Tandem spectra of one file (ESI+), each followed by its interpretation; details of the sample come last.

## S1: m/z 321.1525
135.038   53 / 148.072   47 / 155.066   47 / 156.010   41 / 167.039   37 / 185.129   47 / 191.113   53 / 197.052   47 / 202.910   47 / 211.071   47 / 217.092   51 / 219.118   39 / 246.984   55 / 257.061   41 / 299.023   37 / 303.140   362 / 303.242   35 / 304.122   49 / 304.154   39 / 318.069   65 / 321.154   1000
Losses from the precursor: H2O to 303.140. No formula scored well. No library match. Retention 124 s.

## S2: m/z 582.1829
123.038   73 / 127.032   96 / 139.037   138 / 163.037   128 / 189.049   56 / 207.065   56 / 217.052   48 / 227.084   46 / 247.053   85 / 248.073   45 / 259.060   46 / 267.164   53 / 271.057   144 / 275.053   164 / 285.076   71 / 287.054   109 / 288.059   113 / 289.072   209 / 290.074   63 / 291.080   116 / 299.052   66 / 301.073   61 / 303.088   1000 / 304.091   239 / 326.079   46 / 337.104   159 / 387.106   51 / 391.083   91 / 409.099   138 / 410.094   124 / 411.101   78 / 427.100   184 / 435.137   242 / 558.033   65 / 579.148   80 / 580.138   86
Ion formula probably C26H32NO14+. Retention 124 s.
Annotated peaks: 410.094 C14H20NO13+; 391.083 C15H19O12+; 387.106 C20H19O8+; 337.104 C20H17O5+; 299.052 C16H11O6+; 287.054 C15H11O6+; 285.076 C16H13O5+; 275.053 C14H11O6+; 271.057 C15H11O5+; 259.060 C14H11O5+; 248.073 C9H14NO7+; 227.084 C18H11+; 217.052 C5H13O9+; 207.065 C11H11O4+; 163.037 C9H7O3+; 139.037 C7H7O3+

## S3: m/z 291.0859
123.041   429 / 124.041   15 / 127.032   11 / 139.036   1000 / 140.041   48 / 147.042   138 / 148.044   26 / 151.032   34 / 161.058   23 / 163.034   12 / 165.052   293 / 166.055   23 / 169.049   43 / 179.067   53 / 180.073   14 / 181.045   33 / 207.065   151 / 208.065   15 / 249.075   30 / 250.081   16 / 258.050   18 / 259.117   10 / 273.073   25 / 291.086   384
The ion is C15H15O6+. This scan alone may not settle the call. Much of the strong signal is not assigned to this ion. Retention 127 s.

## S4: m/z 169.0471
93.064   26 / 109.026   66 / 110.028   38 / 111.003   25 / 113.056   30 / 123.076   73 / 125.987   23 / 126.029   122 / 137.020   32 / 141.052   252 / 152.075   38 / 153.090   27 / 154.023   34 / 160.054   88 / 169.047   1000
Ion formula probably C6H10NaO4+. This scan alone may not settle the call. Retention 128 s.
Annotated peaks: 169.047 C6H10NaO4+ precursor; 141.052 C5H10NaO3+; 137.020 C5H6NaO3+; 113.056 C4H10NaO2+; 111.003 C3H4NaO3+; 109.026 C4H6NaO2+

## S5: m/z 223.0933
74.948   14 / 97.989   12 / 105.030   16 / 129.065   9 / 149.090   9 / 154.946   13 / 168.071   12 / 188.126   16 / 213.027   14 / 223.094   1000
Ion formula probably C10H16NaO4+. This scan alone may not settle the call. Retention 128 s.

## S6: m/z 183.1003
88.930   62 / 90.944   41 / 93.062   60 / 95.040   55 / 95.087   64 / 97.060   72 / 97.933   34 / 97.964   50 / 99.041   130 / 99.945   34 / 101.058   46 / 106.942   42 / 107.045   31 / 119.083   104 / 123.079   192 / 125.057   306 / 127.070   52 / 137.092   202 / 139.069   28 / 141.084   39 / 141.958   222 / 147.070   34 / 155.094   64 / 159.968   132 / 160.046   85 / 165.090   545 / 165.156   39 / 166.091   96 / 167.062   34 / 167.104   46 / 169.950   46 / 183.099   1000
Ion formula probably C10H15O3+. Retention 128 s.

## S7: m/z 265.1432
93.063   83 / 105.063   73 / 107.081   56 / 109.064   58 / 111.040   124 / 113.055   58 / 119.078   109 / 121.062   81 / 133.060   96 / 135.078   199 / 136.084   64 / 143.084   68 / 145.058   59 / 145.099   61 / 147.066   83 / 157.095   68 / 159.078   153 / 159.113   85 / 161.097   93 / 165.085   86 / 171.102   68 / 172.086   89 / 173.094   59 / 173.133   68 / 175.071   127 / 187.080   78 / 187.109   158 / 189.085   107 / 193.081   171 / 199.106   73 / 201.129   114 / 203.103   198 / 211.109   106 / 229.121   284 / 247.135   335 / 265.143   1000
The ion is C15H21O4+. Retention 129 s.

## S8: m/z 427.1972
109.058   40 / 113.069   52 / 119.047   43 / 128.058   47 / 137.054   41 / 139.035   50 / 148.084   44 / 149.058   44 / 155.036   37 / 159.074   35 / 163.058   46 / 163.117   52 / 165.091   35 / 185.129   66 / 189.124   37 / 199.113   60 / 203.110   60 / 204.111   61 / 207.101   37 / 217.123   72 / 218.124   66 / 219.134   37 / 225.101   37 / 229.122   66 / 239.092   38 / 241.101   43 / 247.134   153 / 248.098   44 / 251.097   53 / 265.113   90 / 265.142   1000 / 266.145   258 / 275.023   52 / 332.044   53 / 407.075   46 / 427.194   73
Ion C21H31O9+, likely [M+H]+ of C21H30O9; structure open. This scan alone may not settle the call. Retention 130 s.
Annotated peaks: 427.194 C21H31O9+ precursor; 265.142 C15H21O4+; 247.134 C15H19O3+; 229.122 C15H17O2+; 217.123 C14H17O2+; 163.058 C6H11O5+; 149.058 C9H9O2+; 119.047 C8H7O+

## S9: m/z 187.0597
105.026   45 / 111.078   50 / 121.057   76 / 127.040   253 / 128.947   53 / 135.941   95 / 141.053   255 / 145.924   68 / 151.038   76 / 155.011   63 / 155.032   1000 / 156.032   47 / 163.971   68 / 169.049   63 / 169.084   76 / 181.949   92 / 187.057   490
Ion C8H11O5+, likely [M+H]+ of C8H10O5; structure open. This scan alone may not settle the call. Retention 131 s.
Annotated peaks: 169.049 C8H9O4+; 155.032 C7H7O4+; 151.038 C8H7O3+; 141.053 C7H9O3+
Ranked candidates for C8H10O5 [M+H]+: 0.14 COC1OCC(O)C2OC(=O)C=C12; 0.03 COC(=O)C1C(=O)OC2OCCC21; 0.83 none of these

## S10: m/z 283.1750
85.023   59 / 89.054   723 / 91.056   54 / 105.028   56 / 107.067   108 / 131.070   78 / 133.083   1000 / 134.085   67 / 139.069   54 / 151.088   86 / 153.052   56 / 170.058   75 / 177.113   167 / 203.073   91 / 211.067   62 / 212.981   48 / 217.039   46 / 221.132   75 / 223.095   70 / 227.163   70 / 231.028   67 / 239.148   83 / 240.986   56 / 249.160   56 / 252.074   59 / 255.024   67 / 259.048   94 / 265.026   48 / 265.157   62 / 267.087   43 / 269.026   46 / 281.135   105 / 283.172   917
Ion formula probably C12H27O7+. Much of the strong signal is not assigned to this ion. Retention 132 s.

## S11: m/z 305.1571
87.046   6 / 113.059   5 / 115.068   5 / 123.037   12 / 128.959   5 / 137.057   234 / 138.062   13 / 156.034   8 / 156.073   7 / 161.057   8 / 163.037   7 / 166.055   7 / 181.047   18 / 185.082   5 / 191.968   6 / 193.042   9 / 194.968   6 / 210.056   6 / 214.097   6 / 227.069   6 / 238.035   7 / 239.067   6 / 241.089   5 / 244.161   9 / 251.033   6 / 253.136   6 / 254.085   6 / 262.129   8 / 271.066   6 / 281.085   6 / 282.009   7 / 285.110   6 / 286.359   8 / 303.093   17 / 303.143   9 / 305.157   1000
[M+Na]+ of C12H26O7; best candidate, uncertain: Hexaethylene glycol, OCCOCCOCCOCCOCCOCCO. This ion alone may not settle the call. Retention 133 s.

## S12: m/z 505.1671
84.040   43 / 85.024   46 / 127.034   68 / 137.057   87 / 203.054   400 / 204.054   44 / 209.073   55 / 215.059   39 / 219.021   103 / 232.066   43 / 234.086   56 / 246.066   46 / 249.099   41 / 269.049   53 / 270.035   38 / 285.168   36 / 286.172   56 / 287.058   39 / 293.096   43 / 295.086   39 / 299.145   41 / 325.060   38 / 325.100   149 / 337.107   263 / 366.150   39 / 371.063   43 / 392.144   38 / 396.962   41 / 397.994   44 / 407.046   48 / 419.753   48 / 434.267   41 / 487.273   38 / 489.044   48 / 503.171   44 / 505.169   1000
Ion C23H30NaO11+, likely [M+Na]+ of C23H30O11; structure open. This scan alone may not settle the call. Retention 133 s.
Annotated peaks: 505.169 C23H30NaO11+ precursor; 325.100 C17H18NaO5+; 293.096 C13H18NaO6+; 287.058 C8H15O11+; 137.057 C6H10NaO2+
Ranked candidates for C23H30O11 [M+Na]+: 0.10 Hovetrichoside A, COc1cc(C(CO)C(OC2OC(CO)C(O)C(O)C2O)c2ccc(O)c(OC)c2)ccc1O; 0.90 none of these

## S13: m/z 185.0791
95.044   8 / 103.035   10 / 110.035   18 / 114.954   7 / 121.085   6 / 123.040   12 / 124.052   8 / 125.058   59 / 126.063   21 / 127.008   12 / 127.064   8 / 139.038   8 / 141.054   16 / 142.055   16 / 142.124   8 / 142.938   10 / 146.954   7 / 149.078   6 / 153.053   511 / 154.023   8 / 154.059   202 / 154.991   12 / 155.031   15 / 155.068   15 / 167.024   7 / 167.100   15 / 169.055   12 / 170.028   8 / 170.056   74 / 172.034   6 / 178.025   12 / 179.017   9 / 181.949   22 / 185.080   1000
Likely 3,4,5-Trimethoxyphenol, COc1cc(O)cc(OC)c1OC or a close isomer (C9H12O4, [M+H]+). Likely class: Phenols. This scan alone may not settle the call. Retention 134 s.
Annotated peaks: 185.080 C9H13O4+ precursor; 153.053 C8H9O3+; 125.058 C7H9O2+
Ranked candidates for C9H12O4 [M+H]+: 0.31 3,4,5-Trimethoxyphenol, COc1cc(O)cc(OC)c1OC; 0.14 2,4,5-trimethoxyphenol, COc1cc(OC)c(OC)cc1O; 0.04 2,3,5-trimethoxyphenol, COc1cc(O)c(OC)c(OC)c1; 0.04 2,4,6-Trimethoxyphenol, COc1cc(OC)c(O)c(OC)c1; 0.47 none of these

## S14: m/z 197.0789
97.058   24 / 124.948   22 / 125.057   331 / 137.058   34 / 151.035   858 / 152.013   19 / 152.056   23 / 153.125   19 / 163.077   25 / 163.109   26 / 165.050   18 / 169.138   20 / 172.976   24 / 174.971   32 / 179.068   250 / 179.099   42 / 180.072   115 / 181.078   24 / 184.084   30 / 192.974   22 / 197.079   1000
The ion is C10H13O4+. This scan alone may not settle the call. Retention 136 s.

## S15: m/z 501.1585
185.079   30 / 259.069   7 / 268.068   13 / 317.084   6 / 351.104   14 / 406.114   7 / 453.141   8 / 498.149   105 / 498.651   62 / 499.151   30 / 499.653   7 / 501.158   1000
Ion formula probably C20H30NaO13+. Retention 137 s.

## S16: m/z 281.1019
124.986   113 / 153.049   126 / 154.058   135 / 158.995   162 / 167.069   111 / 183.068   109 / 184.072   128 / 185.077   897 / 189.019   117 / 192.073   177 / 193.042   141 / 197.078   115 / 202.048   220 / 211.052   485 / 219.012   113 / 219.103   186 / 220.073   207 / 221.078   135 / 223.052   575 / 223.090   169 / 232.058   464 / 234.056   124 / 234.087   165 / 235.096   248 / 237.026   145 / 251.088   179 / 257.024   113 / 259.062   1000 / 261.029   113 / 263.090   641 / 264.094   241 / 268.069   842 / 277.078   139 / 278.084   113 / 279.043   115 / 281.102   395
The ion is C14H17O6+. May be an in-source fragment. Much of the strong signal is not assigned to this ion. Retention 137 s.

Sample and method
Species: Homo sapiens
Instrument: maXis
Material: skin
Clinical group: healthy
Title: DrugMetabolism
Tags: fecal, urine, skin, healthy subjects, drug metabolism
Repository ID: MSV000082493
